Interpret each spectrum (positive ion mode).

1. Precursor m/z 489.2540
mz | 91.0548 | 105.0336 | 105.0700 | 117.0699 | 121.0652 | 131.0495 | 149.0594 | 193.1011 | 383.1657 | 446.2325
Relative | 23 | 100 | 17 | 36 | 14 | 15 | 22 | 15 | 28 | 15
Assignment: Small ions: 121.0652 C8H9O+, 117.0699 C9H9+, 105.0700 C8H9+, 91.0548 C7H7+. tR 20.3 min.

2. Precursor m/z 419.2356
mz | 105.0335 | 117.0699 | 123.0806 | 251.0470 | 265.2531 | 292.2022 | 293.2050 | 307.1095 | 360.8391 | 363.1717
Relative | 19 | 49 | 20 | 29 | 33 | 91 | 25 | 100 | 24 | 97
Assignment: Small ions: 123.0806 C8H11O+, 117.0699 C9H9+. tR 20.4 min.

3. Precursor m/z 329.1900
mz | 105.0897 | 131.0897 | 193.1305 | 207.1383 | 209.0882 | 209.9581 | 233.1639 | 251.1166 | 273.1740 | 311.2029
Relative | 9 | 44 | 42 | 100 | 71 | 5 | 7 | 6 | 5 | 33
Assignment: Ion formula probably C24H25O+. This scan alone may not settle the call. Some main peaks are unassigned, so the spectrum may be mixed. tR 20.4 min.

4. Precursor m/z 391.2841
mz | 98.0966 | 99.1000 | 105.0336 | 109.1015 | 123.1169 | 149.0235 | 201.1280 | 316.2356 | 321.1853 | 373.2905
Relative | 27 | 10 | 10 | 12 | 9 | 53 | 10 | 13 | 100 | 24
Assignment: Ion formula probably C24H39O4+. This scan alone may not settle the call. tR 20.5 min.

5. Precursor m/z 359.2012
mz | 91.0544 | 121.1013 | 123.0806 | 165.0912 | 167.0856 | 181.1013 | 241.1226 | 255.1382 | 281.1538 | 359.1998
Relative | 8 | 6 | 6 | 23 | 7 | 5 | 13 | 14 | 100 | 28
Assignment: Precursor loses C6H6 to 281.1538. Tentative formulas, best first: C25H27O2+, score 0.74. If C25H27O2+: fragments: 281.1538 C19H21O2+, 255.1382 C17H19O2+, 241.1226 C16H17O2+, 181.1013 C14H13+, 167.0856 C13H11+, 165.0912 C10H13O2+, 123.0806 C8H11O+, 121.1013 C9H13+, 91.0544 C7H7+. tR 20.7 min.

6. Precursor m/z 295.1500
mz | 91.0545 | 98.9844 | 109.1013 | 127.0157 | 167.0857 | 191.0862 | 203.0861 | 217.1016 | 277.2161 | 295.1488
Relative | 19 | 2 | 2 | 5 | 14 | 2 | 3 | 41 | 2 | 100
annotation | C7H7+ | - | - | - | C13H11+ | C15H11+ | C16H11+ (loss of C7H8) | C17H13+ (loss of C6H6) | - | precursor
Assignment: Ion formula probably C23H19+. Confidence 0.77. tR 20.7 min.

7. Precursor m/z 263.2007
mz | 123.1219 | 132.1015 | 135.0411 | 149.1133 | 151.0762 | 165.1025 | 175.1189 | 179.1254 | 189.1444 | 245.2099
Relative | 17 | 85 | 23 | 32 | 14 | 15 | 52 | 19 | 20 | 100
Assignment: Composition C17H27O2+; not identified further. This scan alone may not settle the call. Some main peaks are unassigned, so the spectrum may be mixed. tR 20.8 min.

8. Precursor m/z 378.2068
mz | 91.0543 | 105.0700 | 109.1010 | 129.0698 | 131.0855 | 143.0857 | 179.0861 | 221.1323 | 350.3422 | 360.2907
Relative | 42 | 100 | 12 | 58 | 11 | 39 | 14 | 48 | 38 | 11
annotation | C7H7+ | C8H9+ | C8H13+ | C10H9+ | C10H11+ | C11H11+ | C14H11+ | C17H17+ | - | -
Assignment: Ion formula probably C24H28NO3+. Confidence 0.71. tR 20.8 min.

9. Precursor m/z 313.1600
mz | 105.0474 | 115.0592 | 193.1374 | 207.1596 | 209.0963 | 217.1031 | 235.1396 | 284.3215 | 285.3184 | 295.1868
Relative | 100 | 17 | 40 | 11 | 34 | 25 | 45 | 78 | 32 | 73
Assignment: Composition C23H21O+; not identified further. This scan alone may not settle the call. Some main peaks are unassigned, so the spectrum may be mixed. tR 21.0 min.

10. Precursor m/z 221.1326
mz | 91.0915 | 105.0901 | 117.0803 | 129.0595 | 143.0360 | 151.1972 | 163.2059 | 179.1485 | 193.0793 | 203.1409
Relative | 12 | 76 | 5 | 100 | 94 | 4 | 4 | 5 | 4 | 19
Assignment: Composition C17H17+; not identified further. This scan alone may not settle the call. Some main peaks are unassigned, so the spectrum may be mixed. tR 21.0 min.

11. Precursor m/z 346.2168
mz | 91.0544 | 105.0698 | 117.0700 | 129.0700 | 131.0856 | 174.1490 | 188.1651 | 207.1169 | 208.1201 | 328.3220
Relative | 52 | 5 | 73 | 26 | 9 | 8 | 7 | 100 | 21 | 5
annotation | C7H7+ | C8H9+ | C9H9+ | C10H9+ | C10H11+ | - | - | C16H15+ | - | -
Assignment: Ion formula probably C24H28NO+. Confidence 0.60. tR 21.2 min.

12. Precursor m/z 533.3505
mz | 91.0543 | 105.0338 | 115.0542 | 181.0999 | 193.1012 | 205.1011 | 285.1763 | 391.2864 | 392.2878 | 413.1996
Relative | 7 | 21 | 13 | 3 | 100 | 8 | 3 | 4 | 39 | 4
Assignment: Small ions: 115.0542 C9H7+, 91.0543 C7H7+. tR 21.2 min.

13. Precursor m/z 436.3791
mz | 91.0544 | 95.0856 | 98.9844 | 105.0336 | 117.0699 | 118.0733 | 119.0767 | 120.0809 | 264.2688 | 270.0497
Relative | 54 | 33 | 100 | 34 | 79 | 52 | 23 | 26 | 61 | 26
annotation | C7H7+ | C7H11+ | - | C7H5O+ | C9H9+ | - | - | C8H10N+ | C18H34N+ | -
Assignment: Ion formula probably C27H50NO3+. Confidence 0.68. tR 21.3 min.
Candidates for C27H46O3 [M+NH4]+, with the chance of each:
- cholest-5-ene-3beta,7alpha,26-triol, CC(CO)CCCC(C)C1CCC2C3C(O)C=C4CC(O)CCC4(C)C3CCC12C 10%
- not listed 90%

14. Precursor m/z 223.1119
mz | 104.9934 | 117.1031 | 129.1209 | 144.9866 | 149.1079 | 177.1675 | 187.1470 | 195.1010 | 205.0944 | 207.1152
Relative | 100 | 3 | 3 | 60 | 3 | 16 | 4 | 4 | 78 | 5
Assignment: Composition C16H15O+; not identified further. This scan alone may not settle the call. Some main peaks are unassigned, so the spectrum may be mixed. tR 21.4 min.

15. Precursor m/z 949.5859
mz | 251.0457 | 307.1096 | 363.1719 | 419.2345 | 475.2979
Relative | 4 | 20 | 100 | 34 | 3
annotation | C5H17O7P2+ | C16H20O4P+ | - | - | -
Assignment: Ion formula probably C56H87O8P2+. Confidence 0.68. tR 21.4 min.
Candidates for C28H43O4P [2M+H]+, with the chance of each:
- bis(2,4-ditert-butylphenyl) hydrogen phosphate, CC(C)(C)c1ccc(OP(=O)(O)Oc2ccc(C(C)(C)C)cc2C(C)(C)C)c(C(C)(C)C)c1 30%
- not listed 70%

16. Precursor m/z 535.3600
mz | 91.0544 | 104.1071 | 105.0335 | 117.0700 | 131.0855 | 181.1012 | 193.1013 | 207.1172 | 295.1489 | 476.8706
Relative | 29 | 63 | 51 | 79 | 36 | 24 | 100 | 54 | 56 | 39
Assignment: Small ions: 131.0855 C10H11+, 117.0700 C9H9+, 104.1071 C5H14NO+, 91.0544 C7H7+. tR 21.5 min.

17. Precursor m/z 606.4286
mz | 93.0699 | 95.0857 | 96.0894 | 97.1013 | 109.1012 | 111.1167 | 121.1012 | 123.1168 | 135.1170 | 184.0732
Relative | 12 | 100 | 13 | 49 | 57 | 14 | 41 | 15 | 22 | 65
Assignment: Small ions: 135.1170 C10H15+, 123.1168 C9H15+, 121.1012 C9H13+, 111.1167 C8H15+, 109.1012 C8H13+, 97.1013 C7H13+, 95.0857 C7H11+, 93.0699 C7H9+. tR 21.5 min.

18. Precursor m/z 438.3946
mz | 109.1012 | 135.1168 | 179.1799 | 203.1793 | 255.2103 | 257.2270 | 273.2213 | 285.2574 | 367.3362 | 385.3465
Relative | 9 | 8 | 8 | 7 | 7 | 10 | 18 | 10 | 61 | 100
annotation | C8H13+ | C10H15+ | C13H23+ | C15H23+ | - | - | - | - | C27H43+ (loss of H9NO3) | C27H45O+ (loss of 2 H2O + NH3)
Assignment: Likely formula C27H48O3 ([M+NH4]+, ion C27H52NO3+). Class: Steroids and steroid derivatives. Confidence 0.79. tR 21.5 min.
Candidates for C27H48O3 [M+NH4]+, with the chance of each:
- Cholestane-3,5,6-triol, CC(C)CCCC(C)C1CCC2C3CC(O)C4(O)CC(O)CCC4(C)C3CCC12C 7%
- 5beta-Cholestane-3beta,7alpha,25-triol, CC(CCCC(C)(C)O)C1CCC2C3C(O)CC4CC(O)CCC4(C)C3CCC12C 4%
- 5beta-cholestane-3alpha,7alpha,12alpha-triol, CC(C)CCCC(C)C1CCC2C3C(O)CC4CC(O)CCC4(C)C3CC(O)C12C 4%
- not listed 85%

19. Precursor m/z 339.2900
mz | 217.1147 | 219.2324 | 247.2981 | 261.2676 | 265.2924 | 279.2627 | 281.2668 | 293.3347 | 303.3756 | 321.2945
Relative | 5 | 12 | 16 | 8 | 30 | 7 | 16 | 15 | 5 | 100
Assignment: Composition C21H39O3+; not identified further. This scan alone may not settle the call. Some main peaks are unassigned, so the spectrum may be mixed. tR 21.7 min.

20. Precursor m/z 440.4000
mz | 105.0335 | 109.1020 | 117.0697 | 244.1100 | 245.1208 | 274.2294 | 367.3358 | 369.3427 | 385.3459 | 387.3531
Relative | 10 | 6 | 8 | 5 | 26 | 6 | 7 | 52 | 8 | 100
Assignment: Small ions: 117.0697 C9H9+, 109.1020 C8H13+. tR 21.8 min.

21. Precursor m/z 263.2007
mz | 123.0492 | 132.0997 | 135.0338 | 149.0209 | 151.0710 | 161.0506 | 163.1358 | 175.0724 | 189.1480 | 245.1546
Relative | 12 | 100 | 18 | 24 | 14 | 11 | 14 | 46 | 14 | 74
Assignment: Composition C17H27O2+; not identified further. This scan alone may not settle the call. Some main peaks are unassigned, so the spectrum may be mixed. tR 21.8 min.

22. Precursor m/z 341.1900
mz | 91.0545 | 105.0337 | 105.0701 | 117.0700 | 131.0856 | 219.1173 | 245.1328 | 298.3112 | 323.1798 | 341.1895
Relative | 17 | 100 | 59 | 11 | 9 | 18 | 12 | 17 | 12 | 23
annotation | C7H7+ | C7H5O+ | C8H9+ | C9H9+ | C10H11+ | C17H15+ | C19H17+ (loss of C6H8O) | - | C25H23+ (loss of H2O) | precursor
Assignment: Ion formula probably C25H25O+. Confidence 0.78. tR 21.9 min.

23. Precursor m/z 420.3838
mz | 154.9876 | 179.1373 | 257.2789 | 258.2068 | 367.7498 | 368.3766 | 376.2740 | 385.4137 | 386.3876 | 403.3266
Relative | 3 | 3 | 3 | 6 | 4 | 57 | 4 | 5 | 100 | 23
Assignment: Ion formula probably C27H50NO2+. This scan alone may not settle the call. Some main peaks are unassigned, so the spectrum may be mixed. tR 21.9 min.

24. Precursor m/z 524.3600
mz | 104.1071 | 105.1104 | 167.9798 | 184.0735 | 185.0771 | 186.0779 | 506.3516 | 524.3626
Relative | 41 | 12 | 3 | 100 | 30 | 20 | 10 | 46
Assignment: Ion formula probably C26H53NO7P+. The selected precursor is its M+2 isotope peak. Confidence 0.72. tR 21.9 min.

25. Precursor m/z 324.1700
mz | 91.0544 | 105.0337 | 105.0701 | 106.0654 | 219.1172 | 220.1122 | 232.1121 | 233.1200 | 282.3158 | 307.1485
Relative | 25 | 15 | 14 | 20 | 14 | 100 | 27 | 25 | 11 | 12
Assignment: Tentative formulas, best first: C19H22N3O2+, score 0.65. If right, neutral C19H21N3O2, [M+H]+. If C19H22N3O2+: peaks explained: 232.1121 C17H14N+, 220.1122 C16H14N+, 219.1172 C17H15+, 106.0654 C7H8N+, 105.0701 C8H9+, 105.0337 C7H5O+, 91.0544 C7H7+. tR 22.0 min.

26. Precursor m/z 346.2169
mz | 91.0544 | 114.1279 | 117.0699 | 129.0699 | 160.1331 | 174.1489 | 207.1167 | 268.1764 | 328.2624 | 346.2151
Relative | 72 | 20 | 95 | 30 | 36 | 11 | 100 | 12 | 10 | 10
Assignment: Tentative formulas, best first: C24H28NO+, score 0.69. If right, neutral C24H27NO, [M+H]+. If C24H28NO+: fragment formulas: 207.1167 C16H15+, 129.0699 C10H9+, 117.0699 C9H9+, 114.1279 C7H16N+, 91.0544 C7H7+. tR 22.2 min.

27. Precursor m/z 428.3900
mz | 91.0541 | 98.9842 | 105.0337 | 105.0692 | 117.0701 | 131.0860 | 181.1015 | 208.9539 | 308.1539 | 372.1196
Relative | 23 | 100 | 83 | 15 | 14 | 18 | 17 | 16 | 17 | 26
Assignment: Small ions: 131.0860 C10H11+, 117.0701 C9H9+, 91.0541 C7H7+. tR 22.6 min.

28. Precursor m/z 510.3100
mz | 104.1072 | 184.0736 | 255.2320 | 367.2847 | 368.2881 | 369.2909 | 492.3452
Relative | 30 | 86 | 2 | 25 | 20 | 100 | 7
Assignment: Precursor loses C2H8NO4P to 369.2909. Small ions: 104.1072 C5H14NO+. tR 22.7 min.

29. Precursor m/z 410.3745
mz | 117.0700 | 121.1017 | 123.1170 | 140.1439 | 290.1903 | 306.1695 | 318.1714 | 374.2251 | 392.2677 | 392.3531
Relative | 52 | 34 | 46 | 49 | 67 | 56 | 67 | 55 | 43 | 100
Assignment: Small ions: 140.1439 C9H18N+, 123.1170 C9H15+, 121.1017 C9H13+, 117.0700 C9H9+. tR 22.8 min.

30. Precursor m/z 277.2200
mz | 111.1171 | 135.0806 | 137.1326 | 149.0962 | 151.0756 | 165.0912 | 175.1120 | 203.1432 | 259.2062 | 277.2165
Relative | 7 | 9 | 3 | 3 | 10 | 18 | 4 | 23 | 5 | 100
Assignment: No confident match or formula. tR 23.0 min.

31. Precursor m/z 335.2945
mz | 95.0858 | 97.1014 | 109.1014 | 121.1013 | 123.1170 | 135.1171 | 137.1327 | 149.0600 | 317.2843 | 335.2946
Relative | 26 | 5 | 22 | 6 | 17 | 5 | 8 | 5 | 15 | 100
annotation | C7H11+ | C7H13+ | C8H13+ | C9H13+ | C9H15+ | C10H15+ | C10H17+ | - | C22H37O+ (loss of H2O) | precursor
Assignment: Likely formula C22H38O2 ([M+H]+, ion C22H39O2+). Class: Fatty Acyls. Confidence 0.83. tR 23.0 min.

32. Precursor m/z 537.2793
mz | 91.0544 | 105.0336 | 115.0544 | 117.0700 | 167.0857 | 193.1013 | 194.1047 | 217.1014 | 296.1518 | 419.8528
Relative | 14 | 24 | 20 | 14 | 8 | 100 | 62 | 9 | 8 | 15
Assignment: Small ions: 117.0700 C9H9+, 115.0544 C9H7+, 91.0544 C7H7+. tR 23.1 min.

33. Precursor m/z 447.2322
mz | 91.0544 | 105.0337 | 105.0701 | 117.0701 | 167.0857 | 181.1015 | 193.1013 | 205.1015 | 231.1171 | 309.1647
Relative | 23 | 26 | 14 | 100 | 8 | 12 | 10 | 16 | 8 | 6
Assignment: Tentative formulas, best first: C32H31O2+, score 0.63; C20H35N2O9+, score 0.32. If C32H31O2+: fragment formulas: 309.1647 C24H21+, 231.1171 C18H15+, 205.1015 C16H13+, 193.1013 C15H13+, 181.1015 C14H13+, 167.0857 C13H11+, 117.0701 C9H9+, 105.0701 C8H9+, 105.0337 C7H5O+, 91.0544 C7H7+. tR 23.2 min.

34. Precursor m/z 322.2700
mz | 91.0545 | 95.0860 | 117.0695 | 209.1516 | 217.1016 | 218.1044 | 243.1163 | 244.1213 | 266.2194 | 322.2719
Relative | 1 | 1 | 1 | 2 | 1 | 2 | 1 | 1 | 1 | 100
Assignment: Small ions: 117.0695 C9H9+, 95.0860 C7H11+, 91.0545 C7H7+. tR 23.3 min.

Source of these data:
Organism or sample type: Homo sapiens
Instrument: LTQ Orbitrap Velos
Preparation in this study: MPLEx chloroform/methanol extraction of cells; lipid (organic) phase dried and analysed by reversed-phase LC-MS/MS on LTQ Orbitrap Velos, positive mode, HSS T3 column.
Time: 36 h
Method: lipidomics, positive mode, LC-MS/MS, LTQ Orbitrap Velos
Extract: MPLEx chloroform/methanol, lipid phase
Material: primary human airway epithelial cells
Treatment: mock infection
Data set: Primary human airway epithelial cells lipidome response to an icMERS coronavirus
